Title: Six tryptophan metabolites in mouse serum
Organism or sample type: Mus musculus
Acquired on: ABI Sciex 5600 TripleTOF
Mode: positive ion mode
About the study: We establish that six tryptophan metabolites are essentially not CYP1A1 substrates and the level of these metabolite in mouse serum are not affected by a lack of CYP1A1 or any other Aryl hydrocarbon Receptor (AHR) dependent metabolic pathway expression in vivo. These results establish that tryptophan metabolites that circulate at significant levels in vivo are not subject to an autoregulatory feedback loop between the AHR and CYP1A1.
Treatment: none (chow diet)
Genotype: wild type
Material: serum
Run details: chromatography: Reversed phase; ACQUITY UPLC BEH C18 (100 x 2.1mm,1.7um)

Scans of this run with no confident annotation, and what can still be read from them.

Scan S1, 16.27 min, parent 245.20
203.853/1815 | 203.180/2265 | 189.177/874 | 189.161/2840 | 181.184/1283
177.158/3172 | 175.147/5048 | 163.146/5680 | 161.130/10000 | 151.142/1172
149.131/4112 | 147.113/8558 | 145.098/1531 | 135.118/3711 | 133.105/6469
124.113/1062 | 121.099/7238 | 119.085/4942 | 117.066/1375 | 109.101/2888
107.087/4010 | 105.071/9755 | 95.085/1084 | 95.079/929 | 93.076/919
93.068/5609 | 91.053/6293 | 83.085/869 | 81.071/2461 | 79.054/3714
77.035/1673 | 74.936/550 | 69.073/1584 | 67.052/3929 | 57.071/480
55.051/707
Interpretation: Likely inorganic or metal-containing ion. This scan alone may not settle the call. Confidence 0.78.

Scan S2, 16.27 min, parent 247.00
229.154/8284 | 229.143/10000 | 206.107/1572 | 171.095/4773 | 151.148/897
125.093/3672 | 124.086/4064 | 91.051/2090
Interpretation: Likely inorganic or metal-containing ion. This scan alone may not settle the call. Confidence 0.78.

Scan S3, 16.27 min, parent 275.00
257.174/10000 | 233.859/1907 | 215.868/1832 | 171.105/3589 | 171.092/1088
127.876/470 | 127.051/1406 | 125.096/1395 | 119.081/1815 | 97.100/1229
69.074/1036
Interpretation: No confident formula. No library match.

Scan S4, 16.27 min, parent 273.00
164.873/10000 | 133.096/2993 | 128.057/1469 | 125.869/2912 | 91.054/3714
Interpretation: Likely inorganic or metal-containing ion. This scan alone may not settle the call. Confidence 0.78.

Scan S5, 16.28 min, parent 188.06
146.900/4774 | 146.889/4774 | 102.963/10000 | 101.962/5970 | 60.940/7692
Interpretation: Likely inorganic or metal-containing ion. This scan alone may not settle the call. Confidence 0.78.

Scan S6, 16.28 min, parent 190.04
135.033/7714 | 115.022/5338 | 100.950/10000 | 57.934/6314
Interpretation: Likely inorganic or metal-containing ion. This scan alone may not settle the call. Confidence 0.78.

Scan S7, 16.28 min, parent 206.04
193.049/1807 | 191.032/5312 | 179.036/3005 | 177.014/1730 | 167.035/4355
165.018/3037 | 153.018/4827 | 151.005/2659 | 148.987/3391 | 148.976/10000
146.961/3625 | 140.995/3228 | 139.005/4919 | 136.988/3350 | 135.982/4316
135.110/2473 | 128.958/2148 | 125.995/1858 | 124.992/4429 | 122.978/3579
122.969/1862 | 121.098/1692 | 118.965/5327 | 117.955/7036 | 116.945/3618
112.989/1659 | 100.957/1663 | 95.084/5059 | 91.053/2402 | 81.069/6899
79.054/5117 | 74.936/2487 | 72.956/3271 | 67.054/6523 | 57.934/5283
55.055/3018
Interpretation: Low-mass fragments fit 67.054 C5H7+. No confident formula. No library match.

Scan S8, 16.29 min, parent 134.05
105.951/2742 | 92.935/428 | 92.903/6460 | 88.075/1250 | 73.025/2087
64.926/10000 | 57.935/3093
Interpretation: Likely inorganic or metal-containing ion. Confidence 0.80.

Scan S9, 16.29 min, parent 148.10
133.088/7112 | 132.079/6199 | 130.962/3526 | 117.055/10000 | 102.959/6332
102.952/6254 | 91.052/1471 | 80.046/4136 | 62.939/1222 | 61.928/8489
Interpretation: Likely inorganic or metal-containing ion. This scan alone may not settle the call. Confidence 0.78.

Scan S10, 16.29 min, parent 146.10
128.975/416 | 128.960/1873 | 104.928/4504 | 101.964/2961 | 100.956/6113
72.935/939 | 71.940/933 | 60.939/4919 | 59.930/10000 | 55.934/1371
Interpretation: Likely inorganic or metal-containing ion. Confidence 0.80.

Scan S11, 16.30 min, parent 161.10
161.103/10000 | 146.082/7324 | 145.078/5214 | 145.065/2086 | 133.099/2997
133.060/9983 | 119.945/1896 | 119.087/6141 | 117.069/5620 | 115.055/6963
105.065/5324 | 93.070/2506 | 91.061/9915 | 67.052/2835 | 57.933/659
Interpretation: No confident formula. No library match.

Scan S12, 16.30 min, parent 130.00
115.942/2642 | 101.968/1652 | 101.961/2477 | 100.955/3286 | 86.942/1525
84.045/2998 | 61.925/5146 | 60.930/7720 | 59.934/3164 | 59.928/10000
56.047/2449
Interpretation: Likely inorganic or metal-containing ion. Confidence 0.80.

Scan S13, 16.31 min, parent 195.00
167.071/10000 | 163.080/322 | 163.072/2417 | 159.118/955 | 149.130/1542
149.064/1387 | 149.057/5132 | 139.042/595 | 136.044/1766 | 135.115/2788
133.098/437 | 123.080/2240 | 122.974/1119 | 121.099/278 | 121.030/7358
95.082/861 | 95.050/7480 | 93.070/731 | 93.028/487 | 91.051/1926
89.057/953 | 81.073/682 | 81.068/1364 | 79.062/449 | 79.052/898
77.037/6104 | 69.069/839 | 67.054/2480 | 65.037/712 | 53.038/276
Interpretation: No confident formula. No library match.

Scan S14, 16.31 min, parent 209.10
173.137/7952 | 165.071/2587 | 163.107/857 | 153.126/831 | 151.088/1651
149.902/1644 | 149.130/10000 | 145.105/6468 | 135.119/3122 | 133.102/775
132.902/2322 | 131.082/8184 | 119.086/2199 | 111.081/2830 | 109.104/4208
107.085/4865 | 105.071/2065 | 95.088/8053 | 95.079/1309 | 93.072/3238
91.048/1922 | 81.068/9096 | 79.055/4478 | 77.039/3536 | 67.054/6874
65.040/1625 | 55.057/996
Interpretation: Likely inorganic or metal-containing ion. This scan alone may not settle the call. Confidence 0.78.

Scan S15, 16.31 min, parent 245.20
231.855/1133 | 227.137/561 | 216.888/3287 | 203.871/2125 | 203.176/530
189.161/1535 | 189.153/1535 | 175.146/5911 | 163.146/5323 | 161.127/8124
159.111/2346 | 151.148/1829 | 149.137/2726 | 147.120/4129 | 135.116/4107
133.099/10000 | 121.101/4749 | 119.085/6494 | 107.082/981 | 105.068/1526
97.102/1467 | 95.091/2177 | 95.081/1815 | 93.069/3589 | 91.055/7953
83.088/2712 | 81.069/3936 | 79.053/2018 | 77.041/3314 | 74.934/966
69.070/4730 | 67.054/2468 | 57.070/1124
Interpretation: Likely inorganic or metal-containing ion. This scan alone may not settle the call. Confidence 0.78.

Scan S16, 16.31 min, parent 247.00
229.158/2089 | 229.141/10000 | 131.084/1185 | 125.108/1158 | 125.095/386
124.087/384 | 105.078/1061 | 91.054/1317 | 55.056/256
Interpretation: Likely inorganic or metal-containing ion. This scan alone may not settle the call. Confidence 0.78.
